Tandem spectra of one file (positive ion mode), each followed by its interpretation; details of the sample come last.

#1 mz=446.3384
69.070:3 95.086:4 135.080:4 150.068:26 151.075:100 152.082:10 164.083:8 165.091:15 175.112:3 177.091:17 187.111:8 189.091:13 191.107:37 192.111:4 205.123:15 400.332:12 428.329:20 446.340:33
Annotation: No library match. Formula candidates: C26H44N3O3+ (score 0.86, explains 97%). If right, neutral C26H43N3O3, [M+H]+. If C26H44N3O3+: fragments: 428.329 C26H42N3O2+, 400.332 C25H42N3O+, 205.123 C13H17O2+, 191.107 C12H15O2+, 189.091 C12H13O2+, 187.111 C13H15O+, 177.091 C11H13O2+, 165.091 C10H13O2+, 152.082 C7H10N3O+, 151.075 C9H11O2+, 135.080 C9H11O+. Losses from the precursor: H2O to 428.329, CH2O2 to 400.332. RT 8.3 min.

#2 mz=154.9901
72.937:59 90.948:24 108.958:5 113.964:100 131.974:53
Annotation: Reads as inorganic or metal-containing ion. Estimated probability 0.80. RT 8.7 min.

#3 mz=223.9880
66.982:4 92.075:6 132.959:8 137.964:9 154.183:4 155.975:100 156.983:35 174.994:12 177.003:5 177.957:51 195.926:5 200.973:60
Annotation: Reads as inorganic or metal-containing ion. Estimated probability 0.80. RT 8.7 min.

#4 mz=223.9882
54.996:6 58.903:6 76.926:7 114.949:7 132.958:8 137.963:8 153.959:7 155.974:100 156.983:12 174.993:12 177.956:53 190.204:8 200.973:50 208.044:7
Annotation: Reads as inorganic or metal-containing ion. Estimated probability 0.80. RT 8.2 min.

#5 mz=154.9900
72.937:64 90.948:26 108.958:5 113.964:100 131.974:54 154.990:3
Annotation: Reads as inorganic or metal-containing ion. Estimated probability 0.80. RT 8.2 min.

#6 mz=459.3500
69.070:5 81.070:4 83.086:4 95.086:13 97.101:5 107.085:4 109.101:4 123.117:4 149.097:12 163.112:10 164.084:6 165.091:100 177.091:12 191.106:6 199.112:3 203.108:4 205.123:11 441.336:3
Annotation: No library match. Formula candidates: C26H51O4S+ (score 0.55, explains 90%). If right, neutral C26H50O4S, [M+H]+. If C26H51O4S+: fragments: 205.123 C13H17O2+, 191.106 C12H15O2+, 177.091 C11H13O2+, 165.091 C10H13O2+, 163.112 C11H15O+, 149.097 C10H13O+, 123.117 C9H15+, 107.085 C8H11+, 97.101 C7H13+, 95.086 C7H11+, 83.086 C6H11+, 81.070 C6H9+, 69.070 C5H9+. RT 8.5 min.

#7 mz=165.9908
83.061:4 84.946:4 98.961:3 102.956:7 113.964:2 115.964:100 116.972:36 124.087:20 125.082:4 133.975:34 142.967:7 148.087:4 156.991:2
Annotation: Reads as inorganic or metal-containing ion. Estimated probability 0.80. RT 8.5 min.

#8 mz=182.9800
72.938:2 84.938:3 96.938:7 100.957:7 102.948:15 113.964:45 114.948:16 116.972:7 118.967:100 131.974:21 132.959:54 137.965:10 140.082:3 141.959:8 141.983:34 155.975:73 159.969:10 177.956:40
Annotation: Reads as inorganic or metal-containing ion. Estimated probability 0.80. RT 8.9 min.

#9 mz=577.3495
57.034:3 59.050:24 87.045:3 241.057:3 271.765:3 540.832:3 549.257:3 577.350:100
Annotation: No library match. Formula candidates: C29H54O9P+ (score 0.15, explains 55%). Low-mass fragments fit 59.050 C3H7O+, 57.034 C3H5O+. RT 8.6 min.

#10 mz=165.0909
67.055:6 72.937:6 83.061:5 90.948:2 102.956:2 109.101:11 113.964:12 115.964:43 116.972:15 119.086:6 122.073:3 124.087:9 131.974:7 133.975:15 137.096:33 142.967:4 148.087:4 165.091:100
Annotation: Best ion formula, uncertain: C10H13O2+. RT 8.8 min.

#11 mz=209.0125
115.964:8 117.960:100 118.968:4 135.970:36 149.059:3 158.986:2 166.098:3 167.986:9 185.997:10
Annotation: Reads as inorganic or metal-containing ion. Estimated probability 0.80. RT 8.9 min.

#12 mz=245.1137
57.070:22[C4H9+] 59.991:10[CH2NS+] 74.006:2[C2H4NS+] 116.053:39[C5H10NS+] 116.972:2 117.959:3 118.967:9 132.988:2[C3H5N2S2+] 172.116:21[C9H18NS+ loss of C2H3NS] 189.052:5[C7H13N2S2+ loss of C4H8] 204.088:13[C9H18NS2+ loss of C2H3N] 211.883:2 212.880:5 230.890:7 234.901:6 235.896:16 240.875:8 245.115:100[C11H21N2S2+ precursor]
Annotation: Best ion formula, uncertain: C11H21N2S2+. Estimated probability 0.84. RT 8.6 min.

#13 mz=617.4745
59.050:4 109.139:3 133.111:4 226.128:3 259.916:3 279.101:4 319.224:100[C18H32NaO3+] 320.227:3 321.240:65[C18H34NaO3+] 322.243:5 336.175:4 520.105:4 578.757:3 603.774:3 617.474:15[C36H66NaO6+ precursor]
Annotation: Likely formula C36H66O6 ([M+Na]+, ion C36H66NaO6+). Estimated probability 0.76. RT 8.5 min.

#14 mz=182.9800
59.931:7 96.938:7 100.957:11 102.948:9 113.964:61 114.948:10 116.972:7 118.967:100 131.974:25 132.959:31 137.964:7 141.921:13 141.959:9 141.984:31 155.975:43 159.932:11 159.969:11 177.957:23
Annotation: Reads as inorganic or metal-containing ion. Estimated probability 0.80. RT 8.3 min.

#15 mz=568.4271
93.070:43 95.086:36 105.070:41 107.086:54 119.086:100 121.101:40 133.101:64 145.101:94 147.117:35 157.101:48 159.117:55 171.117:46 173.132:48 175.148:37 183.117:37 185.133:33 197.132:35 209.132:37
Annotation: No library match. Formula candidates: C36H59NO2P+ (score 0.12, explains 100%). Low-mass fragments fit 173.132 C13H17+, 171.117 C13H15+, 159.117 C12H15+, 157.101 C12H13+, 147.117 C11H15+, 145.101 C11H13+, 133.101 C10H13+, 121.101 C9H13+, 119.086 C9H11+, 107.086 C8H11+, 105.070 C8H9+, 95.086 C7H11+, 93.070 C7H9+. RT 9.0 min.

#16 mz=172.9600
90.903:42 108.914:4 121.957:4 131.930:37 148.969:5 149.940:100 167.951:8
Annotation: Reads as inorganic or metal-containing ion. Estimated probability 0.80. RT 9.0 min.

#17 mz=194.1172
58.066:16[C3H8N+] 107.049:5[C7H7O+ loss of C4H9NO] 111.968:4 135.044:58[C8H7O2+ loss of C3H9N] 136.048:1 136.087:1 138.066:1 149.059:1 151.097:2 152.082:1 194.117:100[C11H16NO2+ precursor]
Annotation: Tentatively (4-carboxyphenyl)methyl-trimethylazanium, C[N+](C)(C)Cc1ccc(C(=O)O)cc1 (C11H16NO2, [M]+). Estimated probability 0.58. RT 8.6 min.
Ranked candidates for C11H16NO2 [M]+: (4-carboxyphenyl)methyl-trimethylazanium, C[N+](C)(C)Cc1ccc(C(=O)O)cc1 58%; (3-carboxyphenyl)methyl-trimethylazanium, C[N+](C)(C)Cc1cccc(C(=O)O)c1 6%; none of these 36%

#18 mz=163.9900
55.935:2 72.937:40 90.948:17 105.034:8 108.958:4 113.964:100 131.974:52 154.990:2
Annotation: Reads as inorganic or metal-containing ion. Estimated probability 0.80. RT 8.8 min.

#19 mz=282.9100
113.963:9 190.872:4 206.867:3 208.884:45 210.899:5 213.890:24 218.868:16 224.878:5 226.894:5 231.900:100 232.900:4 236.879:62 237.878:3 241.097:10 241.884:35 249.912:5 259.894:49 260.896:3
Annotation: Reads as inorganic or metal-containing ion. Estimated probability 0.80. RT 8.8 min.

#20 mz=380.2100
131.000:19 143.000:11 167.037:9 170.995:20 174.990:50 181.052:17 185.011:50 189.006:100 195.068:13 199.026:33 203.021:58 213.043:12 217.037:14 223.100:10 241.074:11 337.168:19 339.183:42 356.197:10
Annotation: Reads as metal adduct ion. Estimated probability 0.87. RT 8.4 min.

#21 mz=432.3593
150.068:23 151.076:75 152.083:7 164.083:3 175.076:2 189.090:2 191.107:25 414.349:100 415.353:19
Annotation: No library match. Formula candidates: C26H46N3O2+ (score 0.71, explains 79%). If right, neutral C26H45N3O2, [M+H]+. If C26H46N3O2+: fragment formulas: 414.349 C26H44N3O+, 191.107 C12H15O2+, 152.083 C7H10N3O+, 151.076 C9H11O2+. Losses from the precursor: H2O to 414.349. RT 8.5 min.

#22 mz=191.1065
54.069:3 105.963:12 126.972:3 135.080:10[C9H11O+ loss of C3H4O] 149.071:3 149.082:4 163.112:5[C11H15O+ loss of CO] 173.096:10[C12H13O+ loss of H2O] 191.107:100[C12H15O2+ precursor]
Annotation: Ion formula C12H15O2+; adduct and structure open. Estimated probability 0.96. RT 8.5 min.
Ranked candidates for C12H14O2 [M+H]+: O=CC1=CC2CCCC2C2CC12C=O 17%; 2-cyclohexa-1,5-dien-1-ylcyclohexa-1,3-diene-1,4-diol, OC1=CC(C2=CCCC=C2)=C(O)CC1 8%; 8-hydroxy-4,5-dimethyl-3,4-dihydro-2H-naphthalen-1-one, Cc1ccc(O)c2c1C(C)CCC2=O 7%; none of these 68%

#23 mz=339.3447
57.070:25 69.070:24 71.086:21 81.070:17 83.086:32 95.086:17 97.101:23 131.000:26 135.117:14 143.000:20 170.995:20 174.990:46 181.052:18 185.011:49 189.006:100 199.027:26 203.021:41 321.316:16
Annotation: Ion formula C22H44NO+; adduct and structure open. The selected precursor is its M+1 isotope peak. RT 8.4 min.

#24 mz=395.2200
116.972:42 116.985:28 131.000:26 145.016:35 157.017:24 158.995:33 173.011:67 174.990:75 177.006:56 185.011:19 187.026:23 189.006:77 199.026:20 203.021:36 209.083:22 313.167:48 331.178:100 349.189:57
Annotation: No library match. No confident formula. RT 8.2 min.

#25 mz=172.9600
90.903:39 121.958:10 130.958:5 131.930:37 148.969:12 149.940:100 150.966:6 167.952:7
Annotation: Reads as inorganic or metal-containing ion. Estimated probability 0.80. RT 8.4 min.

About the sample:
Species: Mus musculus
Instrument: Q Exactive
Preparation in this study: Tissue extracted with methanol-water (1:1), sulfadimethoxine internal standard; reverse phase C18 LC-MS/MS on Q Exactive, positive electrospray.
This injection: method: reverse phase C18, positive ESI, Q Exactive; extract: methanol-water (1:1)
Data set: ABX 3D Mouse Plates 1-16
MassIVE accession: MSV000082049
